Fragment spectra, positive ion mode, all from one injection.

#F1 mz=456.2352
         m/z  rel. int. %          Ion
    397.1983           19 C22H30NaO5+ loss of C2H5NO
    342.2424           52 C22H32NO2+
    327.1946           19  C21H27O3+
    185.1322           21    C14H17+
    173.1323           24
    159.1167           30
    145.1008           20
    109.1014           23     C8H13+
    107.0861           19     C8H11+
     95.0859           21     C7H11+
     93.0702           22      C7H9+
     81.0704           25      C6H9+
     74.0970          100    C4H12N+
     60.0451           25    C2H6NO+
Assignment: Tentative composition C24H35NNaO6+. Another ion of the same compound would help confirm this. Confidence 0.79. It comes off at 462 s.

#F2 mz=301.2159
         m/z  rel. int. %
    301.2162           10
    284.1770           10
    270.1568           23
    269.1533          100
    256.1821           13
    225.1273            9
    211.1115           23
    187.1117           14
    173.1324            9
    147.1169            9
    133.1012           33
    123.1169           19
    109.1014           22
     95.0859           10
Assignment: Composition C20H29O2+; not identified further. It comes off at 463 s.

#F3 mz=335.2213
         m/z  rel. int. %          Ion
    271.2053           70 C19H27O+ loss of CH2O2 + H2O
    259.2060           44 C18H27O+ loss of C2H4O3
    253.1945           36 C19H25+ loss of CH6O4
    233.1535           51  C15H21O2+
    173.1325          100
    147.1165           37
    121.1014           71
    109.1014           38     C8H13+
    107.0859           44     C8H11+
     95.0860           47     C7H11+
     93.0703           58      C7H9+
     81.0704           37      C6H9+
     69.0705           35      C5H9+
     60.0450           39
Assignment: Likely formula C20H30O4 ([M+H]+, ion C20H31O4+). Confidence 0.87. It comes off at 464 s.
Possible structures for C20H30O4 [M+H]+ (probability): C=CC1(C)CC(O)C2(CCC3C(C)(C(=O)O)CCCC3(C)C2=O)C1 0.12; CC1(C(=O)O)CCCC2(C)C3CCC4CC3(CCC12)CC4C(=O)O 0.06; CC(C)C1=CC23CCC4C(C)(C(=O)O)CCCC4(C)C2CC1OO3 0.05; CC1C(=O)C23CCC4C(C)(C(=O)O)CCCC4(C)C2(O)CCC1C3 0.04; Agathic acid, C=C1CCC2C(C)(C(=O)O)CCCC2(C)C1CCC(C)=CC(=O)O 0.03; something else 0.70

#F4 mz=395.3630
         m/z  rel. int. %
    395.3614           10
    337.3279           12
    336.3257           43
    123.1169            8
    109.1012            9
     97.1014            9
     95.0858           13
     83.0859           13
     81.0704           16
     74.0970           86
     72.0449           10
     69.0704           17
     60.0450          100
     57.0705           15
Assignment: Low-mass fragments fit 109.1012 C8H13+, 97.1014 C7H13+, 95.0858 C7H11+, 83.0859 C6H11+, 72.0449 C3H6NO+. It comes off at 464 s.

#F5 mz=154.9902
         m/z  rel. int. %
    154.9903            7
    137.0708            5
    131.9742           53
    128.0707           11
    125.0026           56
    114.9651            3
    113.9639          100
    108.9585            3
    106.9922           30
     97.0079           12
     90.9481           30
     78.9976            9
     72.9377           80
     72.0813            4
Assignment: Reads as iron adduct ion (FeC4H7N2O+). Confidence 0.90. It comes off at 465 s.

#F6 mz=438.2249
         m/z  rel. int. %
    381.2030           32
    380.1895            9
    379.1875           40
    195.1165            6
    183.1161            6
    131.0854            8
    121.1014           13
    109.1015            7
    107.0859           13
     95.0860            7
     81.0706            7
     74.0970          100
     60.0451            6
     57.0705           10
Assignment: Low-mass fragments fit 109.1015 C8H13+, 107.0859 C8H11+, 95.0860 C7H11+. It comes off at 466 s.

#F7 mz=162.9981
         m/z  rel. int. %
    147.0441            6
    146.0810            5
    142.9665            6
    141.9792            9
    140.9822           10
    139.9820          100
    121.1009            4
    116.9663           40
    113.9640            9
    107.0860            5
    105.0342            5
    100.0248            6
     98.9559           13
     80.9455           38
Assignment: Reads as inorganic or metal-containing ion. Confidence 0.80. It comes off at 467 s.

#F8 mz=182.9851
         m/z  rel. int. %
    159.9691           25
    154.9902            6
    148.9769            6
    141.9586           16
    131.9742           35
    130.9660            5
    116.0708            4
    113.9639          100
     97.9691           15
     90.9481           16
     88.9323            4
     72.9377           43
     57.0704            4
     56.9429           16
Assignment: Reads as inorganic or metal-containing ion. Confidence 0.80. It comes off at 467 s.

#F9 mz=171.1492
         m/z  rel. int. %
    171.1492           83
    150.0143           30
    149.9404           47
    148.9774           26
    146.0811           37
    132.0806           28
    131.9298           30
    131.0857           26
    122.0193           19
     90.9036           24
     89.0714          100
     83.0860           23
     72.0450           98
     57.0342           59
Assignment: Likely formula C9H18N2O ([M+H]+, ion C9H19N2O+). It comes off at 468 s.

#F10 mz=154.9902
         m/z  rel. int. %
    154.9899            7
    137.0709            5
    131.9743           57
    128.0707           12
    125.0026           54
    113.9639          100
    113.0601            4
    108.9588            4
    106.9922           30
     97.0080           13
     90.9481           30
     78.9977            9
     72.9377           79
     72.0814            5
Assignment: Reads as iron adduct ion (FeC4H7N2O+). Confidence 0.90. It comes off at 471 s.

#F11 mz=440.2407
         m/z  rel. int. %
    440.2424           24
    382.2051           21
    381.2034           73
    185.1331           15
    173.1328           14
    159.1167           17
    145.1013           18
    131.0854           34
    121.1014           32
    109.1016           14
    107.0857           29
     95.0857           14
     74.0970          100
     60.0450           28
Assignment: Low-mass fragments fit 109.1016 C8H13+, 107.0857 C8H11+, 95.0857 C7H11+. It comes off at 472 s.

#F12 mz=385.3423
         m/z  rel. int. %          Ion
    235.2049            6
    217.9682            8
    217.1956            4
    133.1007            4
    121.1009            6
    109.1011            6     C8H13+
    107.0854            4     C8H11+
     97.1015            4     C7H13+
     95.0861            8     C7H11+
     81.0703            6      C6H9+
     74.0970          100    C4H12N+
     69.0704            7      C5H9+
     60.0451           30    C2H6NO+
     57.0707            9      C4H9+
Assignment: Tentative composition C22H45N2O3+. Another ion of the same compound would help confirm this. Confidence 0.63. It comes off at 473 s.

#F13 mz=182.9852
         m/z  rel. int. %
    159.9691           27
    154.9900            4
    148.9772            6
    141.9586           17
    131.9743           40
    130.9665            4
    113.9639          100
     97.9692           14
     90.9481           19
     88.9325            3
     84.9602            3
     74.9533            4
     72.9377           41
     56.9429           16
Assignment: Reads as inorganic or metal-containing ion. Confidence 0.80. It comes off at 473 s.

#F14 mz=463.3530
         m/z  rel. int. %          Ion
    331.2271           11  C21H31O3+
    272.2086            6
    271.2052           29   C19H27O+
    253.1943            7    C19H25+
    218.7773            7
    199.1479           12    C15H19+
    133.1010            7
    109.1012            7     C8H13+
     81.0702            7      C6H9+
     74.0970          100    C4H12N+
     71.0497            7     C4H7O+
     69.0706           10      C5H9+
     60.0451           13    C2H6NO+
     57.0706           10      C4H9+
Assignment: Tentative composition C27H47N2O4+. Another ion of the same compound would help confirm this. Confidence 0.58. It comes off at 473 s.

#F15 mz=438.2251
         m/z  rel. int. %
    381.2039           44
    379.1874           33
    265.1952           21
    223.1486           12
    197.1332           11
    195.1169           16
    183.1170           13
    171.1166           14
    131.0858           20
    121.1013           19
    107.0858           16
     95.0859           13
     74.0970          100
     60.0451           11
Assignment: Low-mass fragments fit 171.1166 C13H15+, 107.0858 C8H11+, 95.0859 C7H11+. It comes off at 474 s.

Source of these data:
Source given for the study: environmental samples
MS platform: Q Exactive HF
Preparation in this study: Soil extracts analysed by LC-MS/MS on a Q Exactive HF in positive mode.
Method: positive mode LC-MS/MS, Q Exactive HF
Setting: forest
Material: forest soil
Data set: Tuebingen Forest Soil Meta-Metabolome
